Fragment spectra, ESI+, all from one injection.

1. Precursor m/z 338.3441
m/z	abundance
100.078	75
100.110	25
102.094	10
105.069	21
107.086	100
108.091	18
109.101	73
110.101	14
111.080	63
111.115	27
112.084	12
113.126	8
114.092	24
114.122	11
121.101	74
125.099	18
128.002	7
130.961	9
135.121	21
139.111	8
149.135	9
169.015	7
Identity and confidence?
Best ion formula, uncertain: C22H44NO+. RT 2028 s.

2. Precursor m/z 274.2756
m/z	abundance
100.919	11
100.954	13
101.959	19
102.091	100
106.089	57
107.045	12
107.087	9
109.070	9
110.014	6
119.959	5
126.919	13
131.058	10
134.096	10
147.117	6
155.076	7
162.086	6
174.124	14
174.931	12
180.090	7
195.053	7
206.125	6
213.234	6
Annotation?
Composition C16H36NO2+; not identified further. Much of the strong signal is not assigned to this ion. RT 2028 s.

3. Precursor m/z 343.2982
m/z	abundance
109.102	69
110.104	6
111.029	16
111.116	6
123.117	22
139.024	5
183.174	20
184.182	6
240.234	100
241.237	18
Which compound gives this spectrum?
Composition C19H39N2O3+; not identified further. A better scan would help confirm this. Confidence 0.93. RT 2032 s.
Fragment ions: m/z 109.102 C8H13+; m/z 123.117 C9H15+; m/z 240.234 C15H30NO+

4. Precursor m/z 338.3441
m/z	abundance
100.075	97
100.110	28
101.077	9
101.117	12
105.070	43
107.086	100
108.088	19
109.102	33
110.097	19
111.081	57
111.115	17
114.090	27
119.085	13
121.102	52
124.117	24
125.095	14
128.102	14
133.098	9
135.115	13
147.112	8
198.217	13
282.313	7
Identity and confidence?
No annotation. RT 2033 s.

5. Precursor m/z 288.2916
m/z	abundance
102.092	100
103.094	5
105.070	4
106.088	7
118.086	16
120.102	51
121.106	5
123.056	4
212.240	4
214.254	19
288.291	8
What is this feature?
Ion C17H38NO2+, likely [M+H]+ of C17H37NO2; structure open. A better scan would help confirm this. Confidence 0.83. RT 2036 s.
Structure candidates for C17H34O2 [M+NH4]+, most likely first: Methyl hexadecanoate, CCCCCCCCCCCCCCCC(=O)OC 0.19; FA 17:0, CCCCCCCCCCCCCCCCC(=O)O 0.11; not listed 0.70
Fragment ions: m/z 102.092 C5H12NO+; m/z 118.086 C5H12NO2+; m/z 120.102 C5H14NO2+; m/z 214.254 C14H32N+ loss of C3H6O2; m/z 288.291 precursor

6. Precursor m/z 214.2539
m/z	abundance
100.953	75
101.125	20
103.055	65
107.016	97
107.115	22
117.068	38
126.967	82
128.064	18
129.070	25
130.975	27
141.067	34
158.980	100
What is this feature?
Best ion formula, uncertain: C14H32N+. Much of the strong signal is not assigned to this ion. RT 2036 s.

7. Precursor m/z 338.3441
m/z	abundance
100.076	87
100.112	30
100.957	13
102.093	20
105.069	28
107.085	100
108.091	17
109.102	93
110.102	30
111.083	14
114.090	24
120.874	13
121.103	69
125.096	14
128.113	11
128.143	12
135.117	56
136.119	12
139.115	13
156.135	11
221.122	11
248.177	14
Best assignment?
Unknown. RT 2037 s.

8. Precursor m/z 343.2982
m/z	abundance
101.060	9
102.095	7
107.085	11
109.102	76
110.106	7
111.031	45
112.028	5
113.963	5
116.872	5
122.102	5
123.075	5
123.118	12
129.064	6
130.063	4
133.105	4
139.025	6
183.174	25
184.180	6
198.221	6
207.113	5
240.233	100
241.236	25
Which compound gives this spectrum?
Best ion formula, uncertain: C19H39N2O3+. A better scan would help confirm this. Confidence 0.71. RT 2038 s.
Fragment ions: m/z 101.060 C5H9O2+; m/z 107.085 C8H11+; m/z 109.102 C8H13+; m/z 111.031 C5H5NO2+•; m/z 123.118 C9H15+; m/z 183.174 C12H23O+; m/z 240.233 C15H30NO+

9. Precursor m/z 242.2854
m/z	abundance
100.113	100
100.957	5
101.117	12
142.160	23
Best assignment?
Tentatively Tetrabutylammonium, CCCC[N+](CCCC)(CCCC)CCCC (C16H36N, [M]+). This spectrum alone may not be enough to confirm it. Confidence 0.54. RT 2038 s.
Structure candidates for C16H36N [M]+, most likely first: Tetrabutylammonium, CCCC[N+](CCCC)(CCCC)CCCC 0.54; not listed 0.46
Fragment ions: m/z 100.113 C6H14N+; m/z 142.160 C9H20N+

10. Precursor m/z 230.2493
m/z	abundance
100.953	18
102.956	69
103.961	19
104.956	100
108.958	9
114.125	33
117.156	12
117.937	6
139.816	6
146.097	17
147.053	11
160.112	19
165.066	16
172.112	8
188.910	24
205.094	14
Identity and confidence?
Not annotated. RT 2040 s.

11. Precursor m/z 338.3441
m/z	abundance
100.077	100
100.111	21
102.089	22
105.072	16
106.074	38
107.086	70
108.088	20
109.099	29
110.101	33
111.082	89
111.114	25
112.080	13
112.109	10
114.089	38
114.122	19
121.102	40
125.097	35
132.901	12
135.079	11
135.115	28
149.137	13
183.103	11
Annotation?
Best ion formula, uncertain: C22H44NO+. RT 2042 s.

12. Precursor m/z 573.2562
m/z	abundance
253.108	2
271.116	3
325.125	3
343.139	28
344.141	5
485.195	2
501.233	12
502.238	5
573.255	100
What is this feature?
Tentative formulas, best first: C32H37N4O4S+ (score 0.11, explains 85%). RT 2044 s.

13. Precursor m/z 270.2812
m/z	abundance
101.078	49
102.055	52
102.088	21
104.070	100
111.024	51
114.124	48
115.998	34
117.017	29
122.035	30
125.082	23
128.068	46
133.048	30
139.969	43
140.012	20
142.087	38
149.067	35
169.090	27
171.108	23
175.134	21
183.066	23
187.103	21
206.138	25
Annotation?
No annotation. RT 2045 s.

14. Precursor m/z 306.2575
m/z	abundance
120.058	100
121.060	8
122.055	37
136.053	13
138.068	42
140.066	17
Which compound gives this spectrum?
[M]+ of C17H37ClNO; probably (3-chloro-2-hydroxypropyl)-dodecyl-dimethylazanium, CCCCCCCCCCCC[N+](C)(C)CC(O)CCl or a near isomer. Confidence 0.74. RT 2046 s.
Structure candidates for C17H37ClNO [M]+, most likely first: (3-chloro-2-hydroxypropyl)-dodecyl-dimethylazanium, CCCCCCCCCCCC[N+](C)(C)CC(O)CCl 0.74; not listed 0.26
Fragment ions: m/z 120.058 C5H11ClN+; m/z 136.053 C5H11ClNO+; m/z 138.068 C5H13ClNO+

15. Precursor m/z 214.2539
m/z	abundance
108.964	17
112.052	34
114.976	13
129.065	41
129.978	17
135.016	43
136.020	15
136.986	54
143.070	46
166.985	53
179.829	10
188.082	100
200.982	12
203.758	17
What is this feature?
Best ion formula, uncertain: C14H32N+. Much of the strong signal is not assigned to this ion. RT 2046 s.

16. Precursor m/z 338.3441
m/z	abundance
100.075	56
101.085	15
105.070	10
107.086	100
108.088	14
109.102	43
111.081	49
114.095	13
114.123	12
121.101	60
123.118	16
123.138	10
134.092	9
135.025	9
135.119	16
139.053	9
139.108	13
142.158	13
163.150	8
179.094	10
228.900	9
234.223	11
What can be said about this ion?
Best ion formula, uncertain: C22H44NO+. Confidence 0.66. RT 2047 s.
Fragment ions: m/z 105.070 C8H9+; m/z 107.086 C8H11+; m/z 109.102 C8H13+; m/z 111.081 C7H11O+; m/z 121.101 C9H13+; m/z 123.118 C9H15+

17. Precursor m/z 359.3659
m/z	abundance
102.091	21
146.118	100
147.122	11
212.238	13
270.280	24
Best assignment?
Tentative formulas, best first: C21H47N2O2+ (score 0.10, explains 50%). RT 2048 s.

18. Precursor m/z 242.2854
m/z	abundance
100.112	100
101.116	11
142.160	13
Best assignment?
Tentatively Tetrabutylammonium, CCCC[N+](CCCC)(CCCC)CCCC (C16H36N, [M]+). Likely class: Organonitrogen compounds. Confidence 0.59. RT 2049 s.
Structure candidates for C16H36N [M]+, most likely first: Tetrabutylammonium, CCCC[N+](CCCC)(CCCC)CCCC 0.59; not listed 0.41
Fragment ions: m/z 100.112 C6H14N+; m/z 142.160 C9H20N+

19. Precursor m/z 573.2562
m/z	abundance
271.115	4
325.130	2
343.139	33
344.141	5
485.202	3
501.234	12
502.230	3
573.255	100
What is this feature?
Tentative formulas, best first: C32H37N4O4S+ (score 0.09, explains 82%). RT 2050 s.

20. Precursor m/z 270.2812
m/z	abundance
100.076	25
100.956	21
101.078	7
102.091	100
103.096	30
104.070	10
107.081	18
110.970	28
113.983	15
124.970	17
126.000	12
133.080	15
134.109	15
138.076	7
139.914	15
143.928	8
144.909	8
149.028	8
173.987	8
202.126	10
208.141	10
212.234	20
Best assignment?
No annotation. RT 2051 s.

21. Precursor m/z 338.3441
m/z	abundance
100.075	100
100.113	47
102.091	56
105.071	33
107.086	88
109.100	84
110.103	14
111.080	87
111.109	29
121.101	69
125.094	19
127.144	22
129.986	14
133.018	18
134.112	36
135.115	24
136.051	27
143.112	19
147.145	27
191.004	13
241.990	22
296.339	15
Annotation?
Unknown. RT 2053 s.

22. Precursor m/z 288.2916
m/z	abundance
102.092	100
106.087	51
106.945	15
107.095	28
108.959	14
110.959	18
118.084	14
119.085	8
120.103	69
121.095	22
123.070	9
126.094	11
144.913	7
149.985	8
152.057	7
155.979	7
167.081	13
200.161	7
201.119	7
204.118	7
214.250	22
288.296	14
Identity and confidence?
Best ion formula, uncertain: C17H38NO2+. Confidence 0.66. RT 2055 s.
Structure candidates for C17H34O2 [M+NH4]+, most likely first: Methyl hexadecanoate, CCCCCCCCCCCCCCCC(=O)OC 0.09; FA 17:0, CCCCCCCCCCCCCCCCC(=O)O 0.05; not listed 0.86
Fragment ions: m/z 102.092 C5H12NO+; m/z 106.087 C4H12NO2+; m/z 120.103 C5H14NO2+

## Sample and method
Acquired on: 6530 QTOF/MS
Run type: blank
Title: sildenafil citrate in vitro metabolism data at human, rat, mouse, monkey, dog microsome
Keywords: sildenafil, liver microsome, metabolite, metabolism
